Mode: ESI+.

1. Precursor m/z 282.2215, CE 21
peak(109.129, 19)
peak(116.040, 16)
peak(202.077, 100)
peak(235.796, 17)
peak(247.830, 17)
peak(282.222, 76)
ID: Ion formula probably C20H28N+. Much of the strong signal is not assigned to this ion. Retention time: 25.3 min.

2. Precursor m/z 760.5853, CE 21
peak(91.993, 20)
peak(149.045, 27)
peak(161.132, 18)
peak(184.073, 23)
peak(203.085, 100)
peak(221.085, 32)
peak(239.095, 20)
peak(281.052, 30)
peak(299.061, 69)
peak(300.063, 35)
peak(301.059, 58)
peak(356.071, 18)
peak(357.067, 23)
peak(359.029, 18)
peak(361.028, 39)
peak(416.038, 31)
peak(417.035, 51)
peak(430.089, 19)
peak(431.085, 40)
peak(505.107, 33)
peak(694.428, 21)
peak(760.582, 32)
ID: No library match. No confident formula. The spectrum may be mixed. Retention time: 25.7 min.

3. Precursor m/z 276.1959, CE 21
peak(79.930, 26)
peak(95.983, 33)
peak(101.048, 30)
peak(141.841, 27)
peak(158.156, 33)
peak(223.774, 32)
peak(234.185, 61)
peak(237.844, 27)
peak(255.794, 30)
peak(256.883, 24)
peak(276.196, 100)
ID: Ion formula probably C17H26NO2+. Much of the strong signal is not assigned to this ion. Retention time: 25.8 min.

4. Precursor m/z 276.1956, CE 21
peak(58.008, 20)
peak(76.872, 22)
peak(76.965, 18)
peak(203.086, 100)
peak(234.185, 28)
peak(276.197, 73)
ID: The ion is C17H26NO2+. This scan alone may not settle the call. Much of the strong signal is not assigned to this ion. Retention time: 26.1 min.

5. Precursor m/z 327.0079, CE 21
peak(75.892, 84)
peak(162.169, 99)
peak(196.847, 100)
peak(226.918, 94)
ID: Reads as inorganic or metal-containing ion. Retention time: 26.1 min.

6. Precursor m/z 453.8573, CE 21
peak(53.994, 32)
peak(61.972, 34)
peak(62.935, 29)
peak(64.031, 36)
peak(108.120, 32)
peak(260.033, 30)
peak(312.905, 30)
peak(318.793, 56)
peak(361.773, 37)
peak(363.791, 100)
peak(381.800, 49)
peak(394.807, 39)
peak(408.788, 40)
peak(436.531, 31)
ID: Reads as inorganic or metal-containing ion. The spectrum may be mixed. Retention time: 25.4 min.

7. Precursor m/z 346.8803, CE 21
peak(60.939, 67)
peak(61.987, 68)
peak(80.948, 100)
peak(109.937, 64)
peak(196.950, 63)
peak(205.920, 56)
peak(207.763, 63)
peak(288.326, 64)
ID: Reads as inorganic or metal-containing ion. Retention time: 26.0 min.

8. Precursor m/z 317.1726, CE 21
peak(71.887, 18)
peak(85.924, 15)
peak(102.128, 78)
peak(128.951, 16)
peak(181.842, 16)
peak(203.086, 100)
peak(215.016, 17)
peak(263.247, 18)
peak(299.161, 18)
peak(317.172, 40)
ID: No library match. No confident formula. The spectrum may be mixed. Retention time: 25.8 min.

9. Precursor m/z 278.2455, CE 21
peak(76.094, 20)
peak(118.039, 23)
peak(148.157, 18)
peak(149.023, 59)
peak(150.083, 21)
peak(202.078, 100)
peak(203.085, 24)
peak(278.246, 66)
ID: Ion formula probably C16H33NNaO+. This ion alone may not settle the call. Much of the strong signal is not assigned to this ion. Retention time: 26.1 min.

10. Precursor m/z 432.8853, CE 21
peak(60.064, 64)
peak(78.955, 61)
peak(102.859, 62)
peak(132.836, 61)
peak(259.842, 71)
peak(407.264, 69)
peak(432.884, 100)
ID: Reads as inorganic or metal-containing ion. The spectrum may be mixed. Retention time: 26.1 min.

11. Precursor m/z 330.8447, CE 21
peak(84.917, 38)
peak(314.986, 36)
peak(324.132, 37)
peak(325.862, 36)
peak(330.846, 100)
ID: Reads as inorganic or metal-containing ion. Retention time: 25.3 min.

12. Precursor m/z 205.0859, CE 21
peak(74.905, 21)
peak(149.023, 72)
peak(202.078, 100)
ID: Ion formula probably C12H13O3+. Retention time: 25.3 min.

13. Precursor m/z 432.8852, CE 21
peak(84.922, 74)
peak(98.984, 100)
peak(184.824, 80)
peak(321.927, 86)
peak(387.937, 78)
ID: Reads as inorganic or metal-containing ion. Retention time: 25.4 min.

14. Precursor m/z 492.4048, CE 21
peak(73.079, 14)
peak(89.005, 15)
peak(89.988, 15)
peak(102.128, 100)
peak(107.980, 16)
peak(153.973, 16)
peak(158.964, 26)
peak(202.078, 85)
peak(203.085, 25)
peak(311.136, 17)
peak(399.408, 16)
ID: Ion formula probably C30H54NO4+. This scan alone may not settle the call. Retention time: 25.7 min.

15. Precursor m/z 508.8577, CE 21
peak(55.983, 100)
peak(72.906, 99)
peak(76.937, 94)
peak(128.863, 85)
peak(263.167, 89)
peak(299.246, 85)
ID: Reads as inorganic or metal-containing ion. Retention time: 26.1 min.

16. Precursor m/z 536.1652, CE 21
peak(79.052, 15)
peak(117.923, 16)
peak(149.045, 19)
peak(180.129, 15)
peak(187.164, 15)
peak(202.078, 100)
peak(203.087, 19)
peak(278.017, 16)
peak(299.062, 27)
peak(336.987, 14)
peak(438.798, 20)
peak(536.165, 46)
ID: Reads as siloxane background ion. This scan alone may not settle the call. Retention time: 25.3 min.

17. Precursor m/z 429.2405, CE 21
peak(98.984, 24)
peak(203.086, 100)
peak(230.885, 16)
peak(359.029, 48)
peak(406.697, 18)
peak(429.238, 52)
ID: Reads as siloxane background ion. This scan alone may not settle the call. Retention time: 25.4 min.

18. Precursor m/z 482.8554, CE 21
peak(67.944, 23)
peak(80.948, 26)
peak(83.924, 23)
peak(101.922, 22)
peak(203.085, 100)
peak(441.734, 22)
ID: Reads as inorganic or metal-containing ion. Retention time: 25.5 min.

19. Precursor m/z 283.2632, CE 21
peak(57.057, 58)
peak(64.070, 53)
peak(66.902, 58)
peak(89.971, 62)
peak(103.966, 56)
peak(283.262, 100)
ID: Ion formula probably C18H35O2+. Much of the strong signal is not assigned to this ion. Retention time: 26.1 min.

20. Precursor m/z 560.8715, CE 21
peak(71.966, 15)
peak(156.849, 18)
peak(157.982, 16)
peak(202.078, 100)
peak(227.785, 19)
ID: Reads as inorganic or metal-containing ion. Retention time: 25.9 min.

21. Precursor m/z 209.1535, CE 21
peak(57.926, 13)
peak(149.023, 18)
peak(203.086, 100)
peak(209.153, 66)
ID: Ion formula probably C13H21O2+. The spectrum may be mixed. Retention time: 25.7 min.

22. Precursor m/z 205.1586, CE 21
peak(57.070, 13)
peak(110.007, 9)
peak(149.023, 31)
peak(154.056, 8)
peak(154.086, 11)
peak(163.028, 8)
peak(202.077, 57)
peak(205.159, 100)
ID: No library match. No confident formula. The spectrum may be mixed. Retention time: 25.5 min.

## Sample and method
Organism: Homo sapiens; human cytomegalovirus
Instrument: Thermo Orbitrap Exploris 240
Sample metadata: material: cultured primary fibroblast cells; time: 72 hours post infection; dose: 100 ug/mL; treatment: HCMV infection with phosphonoacetic acid; method: positive mode, reversed phase C18; strain: primary human foreskin fibroblasts (HFF)
Title: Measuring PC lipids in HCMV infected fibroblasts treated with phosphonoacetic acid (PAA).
